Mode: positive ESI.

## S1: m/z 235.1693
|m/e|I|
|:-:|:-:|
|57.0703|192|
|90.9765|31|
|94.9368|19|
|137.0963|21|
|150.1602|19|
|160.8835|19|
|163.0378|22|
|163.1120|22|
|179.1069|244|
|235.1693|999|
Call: [M+H]+ of C15H22O2, probably 3,5-Ditert-butyl-4-hydroxybenzaldehyde, CC(C)(C)c1cc(C=O)cc(C(C)(C)C)c1O. Retention 6.5 min.
Chance of each structure for C15H22O2 [M+H]+: 3,5-Ditert-butyl-4-hydroxybenzaldehyde, CC(C)(C)c1cc(C=O)cc(C(C)(C)C)c1O 80%; 3,5-Di-tert-butylsalicylaldehyde, CC(C)(C)c1cc(C=O)c(O)c(C(C)(C)C)c1 8%; other 12%
Peak assignments: 57.0703 C4H9+; 137.0963 C9H13O+; 163.1120 C11H15O+; 179.1069 C11H15O2+; 235.1693 C15H23O2+ precursor

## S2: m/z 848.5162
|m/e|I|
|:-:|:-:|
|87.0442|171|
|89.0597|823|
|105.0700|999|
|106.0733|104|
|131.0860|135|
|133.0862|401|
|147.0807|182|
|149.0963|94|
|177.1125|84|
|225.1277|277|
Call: Ion C46H74NO13+, likely [M+NH4]+ of C46H70O13; structure open. Retention 6.5 min.
Chance of each structure for C46H70O13 [M+NH4]+: CC(OCCOCCOCCOCCOCCOCCOCCOCCOCCOCCOCCOCCOc1ccc(C(C)c2ccccc2)cc1)c1ccccc1 (in silico) 11%; other 89%
Peak assignments: 87.0442 C4H7O2+; 105.0700 C8H9+; 131.0860 C10H11+; 147.0807 C10H11O+; 149.0963 C10H13O+; 225.1277 C16H17O+

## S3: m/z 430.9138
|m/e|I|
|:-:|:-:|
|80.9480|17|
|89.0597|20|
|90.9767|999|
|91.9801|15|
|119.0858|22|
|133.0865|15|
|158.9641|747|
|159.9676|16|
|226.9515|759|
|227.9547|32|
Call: Reads as salt cluster ion (C6H6O12Na7+). Retention 6.5 min.

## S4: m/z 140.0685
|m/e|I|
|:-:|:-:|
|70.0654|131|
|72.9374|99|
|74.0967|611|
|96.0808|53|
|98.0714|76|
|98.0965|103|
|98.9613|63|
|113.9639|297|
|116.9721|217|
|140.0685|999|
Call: By mass alone: 98.0714 C4H8N3+, 70.0654 C4H8N+. No formula scored well. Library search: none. Retention 6.5 min.

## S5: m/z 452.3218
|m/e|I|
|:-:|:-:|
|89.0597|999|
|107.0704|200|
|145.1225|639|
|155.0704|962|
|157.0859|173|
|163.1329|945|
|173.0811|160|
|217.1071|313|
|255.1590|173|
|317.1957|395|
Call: [M+NH4]+ of C22H42O8, probably Bis[2-(2-butoxyethoxy)ethyl] hexandioate, CCCCOCCOCCOC(=O)CCCCC(=O)OCCOCCOCCCC. Retention 6.4 min.
Chance of each structure for C22H42O8 [M+NH4]+: Bis[2-(2-butoxyethoxy)ethyl] hexandioate, CCCCOCCOCCOC(=O)CCCCC(=O)OCCOCCOCCCC 70%; bis[2-(2-butoxyethoxy)ethyl] 2-propylpropanedioate, CCCCOCCOCCOC(=O)C(CCC)C(=O)OCCOCCOCCCC 3%; other 27%
Peak assignments: 89.0597 C4H9O2+; 107.0704 C4H11O3+; 145.1225 C8H17O2+; 155.0704 C8H11O3+; 157.0859 C8H13O3+; 163.1329 C8H19O3+; 173.0811 C8H13O4+; 217.1071 C10H17O5+

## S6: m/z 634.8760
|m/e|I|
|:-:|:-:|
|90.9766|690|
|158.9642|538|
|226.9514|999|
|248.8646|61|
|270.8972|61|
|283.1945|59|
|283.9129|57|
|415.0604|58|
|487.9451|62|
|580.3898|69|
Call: Likely inorganic or metal-containing ion. Retention 6.5 min.

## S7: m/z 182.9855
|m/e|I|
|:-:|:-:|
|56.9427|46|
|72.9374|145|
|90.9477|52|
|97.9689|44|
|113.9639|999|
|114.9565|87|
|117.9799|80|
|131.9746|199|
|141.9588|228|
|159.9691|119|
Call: Likely inorganic or metal-containing ion. Retention 6.5 min.

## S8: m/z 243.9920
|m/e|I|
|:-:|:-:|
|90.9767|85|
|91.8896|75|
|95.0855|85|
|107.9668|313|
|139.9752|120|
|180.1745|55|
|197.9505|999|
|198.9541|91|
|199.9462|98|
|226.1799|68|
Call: Likely inorganic or metal-containing ion. Retention 6.5 min.

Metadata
Acquired on: Q Exactive
Study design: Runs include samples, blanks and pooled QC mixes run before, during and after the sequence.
Project: Laboratory UC Berkeley Metabolomics
Keywords: metabolomics, LC/MS
Accession: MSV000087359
